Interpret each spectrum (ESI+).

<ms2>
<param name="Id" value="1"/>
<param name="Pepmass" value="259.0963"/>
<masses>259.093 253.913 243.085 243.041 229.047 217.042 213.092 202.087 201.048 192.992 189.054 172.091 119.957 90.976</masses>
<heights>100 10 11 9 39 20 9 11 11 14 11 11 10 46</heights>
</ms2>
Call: Ion formula probably C15H15O4+. RT 782 s.

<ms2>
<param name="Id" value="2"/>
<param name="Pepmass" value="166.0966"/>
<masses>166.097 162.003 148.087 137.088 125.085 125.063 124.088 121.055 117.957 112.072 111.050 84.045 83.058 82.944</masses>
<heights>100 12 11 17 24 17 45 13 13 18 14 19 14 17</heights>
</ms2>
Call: Ion formula probably C8H12N3O+. This scan alone may not settle the call. RT 783 s.

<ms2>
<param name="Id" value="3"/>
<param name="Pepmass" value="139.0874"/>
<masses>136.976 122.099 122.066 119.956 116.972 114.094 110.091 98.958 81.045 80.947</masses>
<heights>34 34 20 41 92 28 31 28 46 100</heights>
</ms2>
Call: Ion formula probably C7H11N2O+. This scan alone may not settle the call. RT 784 s.

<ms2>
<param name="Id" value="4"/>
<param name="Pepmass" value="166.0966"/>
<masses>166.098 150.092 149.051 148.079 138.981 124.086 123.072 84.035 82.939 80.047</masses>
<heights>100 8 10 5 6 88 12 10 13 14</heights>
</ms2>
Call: Ion formula probably C8H12N3O+. This scan alone may not settle the call. (p = 0.66). RT 784 s.
Peak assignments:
166.098: precursor
124.086: C6H10N3+ (C2H2O lost)

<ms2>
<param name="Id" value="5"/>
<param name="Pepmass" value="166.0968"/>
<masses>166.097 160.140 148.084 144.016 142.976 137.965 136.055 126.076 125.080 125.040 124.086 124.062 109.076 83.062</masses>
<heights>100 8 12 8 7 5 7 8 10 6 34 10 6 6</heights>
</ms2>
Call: The ion is C8H12N3O+. This scan alone may not settle the call. RT 788 s.

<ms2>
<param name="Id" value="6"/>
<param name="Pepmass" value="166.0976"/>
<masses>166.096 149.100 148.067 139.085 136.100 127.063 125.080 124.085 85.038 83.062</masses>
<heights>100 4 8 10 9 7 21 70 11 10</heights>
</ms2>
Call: C8H12N3O+; most likely C8H11N3O as [M+H]+. No structure assigned. This scan alone may not settle the call. (p = 0.82). RT 790 s.
Peak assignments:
166.096: precursor
139.085: C7H11N2O+ (HCN lost)
124.085: C6H10N3+ (C2H2O lost)
85.038: C3H5N2O+ (C5H7N lost)
Ranked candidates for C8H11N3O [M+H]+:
0.07 N-(2,5-dimethylpyrimidin-4-yl)acetamide, CC(=O)Nc1nc(C)ncc1C (in silico)
0.03 CC(=O)Nc1cnc(C)nc1C (in silico)
0.03 CC(=O)Nc1nc(C)cnc1C (in silico)
0.87 other

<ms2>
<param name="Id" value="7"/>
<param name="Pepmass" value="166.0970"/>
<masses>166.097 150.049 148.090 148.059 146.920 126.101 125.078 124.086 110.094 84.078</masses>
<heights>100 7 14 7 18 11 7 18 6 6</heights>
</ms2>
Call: The ion is C8H12N3O+. This scan alone may not settle the call. RT 791 s.

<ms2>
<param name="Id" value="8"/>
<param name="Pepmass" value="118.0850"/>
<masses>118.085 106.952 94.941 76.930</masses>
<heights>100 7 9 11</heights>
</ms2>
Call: Ion formula probably C5H12NO2+. This scan alone may not settle the call. RT 793 s.

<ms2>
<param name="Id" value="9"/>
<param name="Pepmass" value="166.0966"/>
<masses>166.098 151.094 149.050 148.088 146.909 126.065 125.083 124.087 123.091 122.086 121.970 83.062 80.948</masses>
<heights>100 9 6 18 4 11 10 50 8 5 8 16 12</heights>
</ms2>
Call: C8H12N3O+; most likely C8H11N3O as [M+H]+. No structure assigned. This scan alone may not settle the call. (p = 0.81). RT 805 s.
Peak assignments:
166.098: precursor
126.065: C5H8N3O+ (C3H4 lost)
124.087: C6H10N3+ (C2H2O lost)
123.091: C7H11N2+ (HNCO lost)
Ranked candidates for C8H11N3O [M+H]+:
0.07 N-(2,5-dimethylpyrimidin-4-yl)acetamide, CC(=O)Nc1nc(C)ncc1C (in silico)
0.03 CC(=O)Nc1cnc(C)nc1C (in silico)
0.03 CC(=O)Nc1nc(C)cnc1C (in silico)
0.87 other

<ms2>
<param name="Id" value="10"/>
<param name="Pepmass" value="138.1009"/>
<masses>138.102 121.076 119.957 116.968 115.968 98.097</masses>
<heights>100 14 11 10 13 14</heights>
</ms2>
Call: Ion formula probably C7H12N3+. RT 806 s.

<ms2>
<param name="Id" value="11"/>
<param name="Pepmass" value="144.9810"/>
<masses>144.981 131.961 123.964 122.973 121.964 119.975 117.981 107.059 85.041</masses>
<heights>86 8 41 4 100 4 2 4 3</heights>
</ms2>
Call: Reads as inorganic or metal-containing ion. (p = 0.80). RT 807 s.

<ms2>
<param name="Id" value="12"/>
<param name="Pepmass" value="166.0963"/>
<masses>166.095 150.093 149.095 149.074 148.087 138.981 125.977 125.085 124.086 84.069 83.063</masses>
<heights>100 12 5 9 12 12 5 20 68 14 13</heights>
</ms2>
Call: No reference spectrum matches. Ranked ion formulas (unconfirmed): C8H12N3O+ (score 0.56, explains 47%). Top candidate: [M+H]+ of C8H11N3O. If C8H12N3O+: main product ions: 148.087 C8H10N3+, 124.086 C6H10N3+. Neutral losses: C2H2O to 124.086. RT 807 s.

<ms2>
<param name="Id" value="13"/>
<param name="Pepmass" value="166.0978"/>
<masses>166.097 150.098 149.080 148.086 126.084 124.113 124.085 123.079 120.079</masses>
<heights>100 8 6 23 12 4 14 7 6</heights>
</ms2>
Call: Ion formula probably C8H12N3O+. RT 809 s.

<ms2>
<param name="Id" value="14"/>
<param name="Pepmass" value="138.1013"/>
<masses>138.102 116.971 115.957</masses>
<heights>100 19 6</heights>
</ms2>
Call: Ion formula probably C7H12N3+. This scan alone may not settle the call. RT 809 s.

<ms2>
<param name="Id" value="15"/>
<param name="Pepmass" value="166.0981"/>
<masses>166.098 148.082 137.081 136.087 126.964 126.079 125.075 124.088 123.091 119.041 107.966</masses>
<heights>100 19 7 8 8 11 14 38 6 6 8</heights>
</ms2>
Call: The ion is C8H12N3O+. This scan alone may not settle the call. RT 810 s.

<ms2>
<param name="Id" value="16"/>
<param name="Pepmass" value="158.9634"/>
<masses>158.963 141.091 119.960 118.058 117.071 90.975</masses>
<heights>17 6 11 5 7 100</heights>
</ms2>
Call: Likely salt cluster ion: C2H2O4Na3+. This scan alone may not settle the call. (p = 0.95). RT 821 s.

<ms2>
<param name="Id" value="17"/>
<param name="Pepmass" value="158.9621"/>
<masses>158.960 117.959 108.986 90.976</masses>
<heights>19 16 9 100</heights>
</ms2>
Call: Reads as inorganic or metal-containing ion. (p = 0.80). RT 822 s.

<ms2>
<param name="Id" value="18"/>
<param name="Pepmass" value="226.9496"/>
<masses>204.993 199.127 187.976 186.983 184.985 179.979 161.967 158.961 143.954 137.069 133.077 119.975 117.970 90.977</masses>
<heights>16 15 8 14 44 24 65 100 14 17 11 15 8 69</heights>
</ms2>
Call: Reads as inorganic or metal-containing ion. (p = 0.80). RT 831 s.

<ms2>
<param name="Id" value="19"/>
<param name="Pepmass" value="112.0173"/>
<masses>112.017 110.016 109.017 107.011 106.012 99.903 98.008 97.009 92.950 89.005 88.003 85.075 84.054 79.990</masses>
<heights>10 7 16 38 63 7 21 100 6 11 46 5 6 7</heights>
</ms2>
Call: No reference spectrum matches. No formula scored well. RT 831 s.

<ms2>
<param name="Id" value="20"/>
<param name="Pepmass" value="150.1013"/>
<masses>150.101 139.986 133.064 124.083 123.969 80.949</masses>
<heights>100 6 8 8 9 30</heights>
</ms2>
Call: Ion formula probably C8H12N3+. This scan alone may not settle the call. RT 832 s.

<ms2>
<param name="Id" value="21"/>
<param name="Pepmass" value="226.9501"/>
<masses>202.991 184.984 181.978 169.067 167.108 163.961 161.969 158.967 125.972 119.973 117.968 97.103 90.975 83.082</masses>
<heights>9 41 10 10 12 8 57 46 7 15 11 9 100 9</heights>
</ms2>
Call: Reads as inorganic or metal-containing ion. (p = 0.80). RT 834 s.

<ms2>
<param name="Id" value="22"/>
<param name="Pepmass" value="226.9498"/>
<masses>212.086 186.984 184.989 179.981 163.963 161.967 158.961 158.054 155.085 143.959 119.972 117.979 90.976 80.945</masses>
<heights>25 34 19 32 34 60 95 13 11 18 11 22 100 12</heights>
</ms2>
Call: Reads as inorganic or metal-containing ion. This scan alone may not settle the call. (p = 0.78). RT 835 s.

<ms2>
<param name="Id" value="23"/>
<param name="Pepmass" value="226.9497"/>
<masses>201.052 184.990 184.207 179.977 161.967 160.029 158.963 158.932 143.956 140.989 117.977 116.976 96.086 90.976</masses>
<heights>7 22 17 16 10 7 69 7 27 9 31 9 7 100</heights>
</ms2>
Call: Reads as inorganic or metal-containing ion. (p = 0.80). RT 837 s.

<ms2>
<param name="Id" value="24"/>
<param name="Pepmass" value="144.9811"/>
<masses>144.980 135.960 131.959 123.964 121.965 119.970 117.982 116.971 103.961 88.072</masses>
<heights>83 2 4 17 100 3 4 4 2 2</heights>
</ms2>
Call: Reads as inorganic or metal-containing ion. (p = 0.80). RT 839 s.

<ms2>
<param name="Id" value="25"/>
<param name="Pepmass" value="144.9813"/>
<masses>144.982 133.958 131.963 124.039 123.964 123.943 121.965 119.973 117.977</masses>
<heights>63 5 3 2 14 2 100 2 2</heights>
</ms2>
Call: Reads as inorganic or metal-containing ion. (p = 0.80). RT 840 s.

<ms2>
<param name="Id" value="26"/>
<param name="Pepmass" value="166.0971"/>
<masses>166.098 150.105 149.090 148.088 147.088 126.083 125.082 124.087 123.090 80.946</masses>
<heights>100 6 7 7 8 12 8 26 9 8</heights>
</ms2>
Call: Ion formula probably C8H12N3O+. This scan alone may not settle the call. RT 841 s.

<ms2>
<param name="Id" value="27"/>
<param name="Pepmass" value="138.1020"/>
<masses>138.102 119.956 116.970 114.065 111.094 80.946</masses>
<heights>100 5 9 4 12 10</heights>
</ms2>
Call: The ion is C7H12N3+. This scan alone may not settle the call. RT 841 s.

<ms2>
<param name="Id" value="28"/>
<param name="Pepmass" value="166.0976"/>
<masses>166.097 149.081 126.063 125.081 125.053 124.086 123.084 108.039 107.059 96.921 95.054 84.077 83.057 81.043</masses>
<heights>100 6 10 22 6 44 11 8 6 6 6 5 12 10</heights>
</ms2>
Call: The ion is C8H12N3O+. This scan alone may not settle the call. RT 842 s.

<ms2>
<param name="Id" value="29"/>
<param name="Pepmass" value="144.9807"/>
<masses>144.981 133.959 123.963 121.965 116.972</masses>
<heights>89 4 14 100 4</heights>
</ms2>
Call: Reads as inorganic or metal-containing ion. (p = 0.80). RT 842 s.

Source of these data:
Organism or sample type: Citrus sinensis
Acquired on: maXis 4G
Preparation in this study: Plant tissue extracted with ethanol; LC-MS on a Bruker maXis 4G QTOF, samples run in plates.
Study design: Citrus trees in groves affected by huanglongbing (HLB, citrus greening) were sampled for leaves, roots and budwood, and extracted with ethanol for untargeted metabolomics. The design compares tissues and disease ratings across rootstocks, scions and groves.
Material: Leaf
Hlb disease rating: 5
Genotype: rootstock: Swingle
Strain: Valencia
Study: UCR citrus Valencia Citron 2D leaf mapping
